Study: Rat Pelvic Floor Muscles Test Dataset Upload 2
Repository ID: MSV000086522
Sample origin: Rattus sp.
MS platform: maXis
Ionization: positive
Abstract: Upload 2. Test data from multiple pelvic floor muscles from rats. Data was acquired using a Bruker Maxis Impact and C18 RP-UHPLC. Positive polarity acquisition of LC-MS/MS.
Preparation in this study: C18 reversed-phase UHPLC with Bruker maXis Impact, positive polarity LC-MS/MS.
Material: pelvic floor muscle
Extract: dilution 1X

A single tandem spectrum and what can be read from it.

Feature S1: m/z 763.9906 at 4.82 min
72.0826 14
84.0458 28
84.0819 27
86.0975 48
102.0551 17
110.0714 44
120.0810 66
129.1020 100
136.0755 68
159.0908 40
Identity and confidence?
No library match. No formula scored well. Fragments with one fitting formula: 136.0755 C8H10NO+, 129.1020 C6H13N2O+, 120.0810 C8H10N+, 110.0714 C5H8N3+, 102.0551 C4H8NO2+. Possible markers: 136.0755 (tyrosine immonium), 120.0810 (phenylalanine immonium), 110.0714 (histidine immonium).
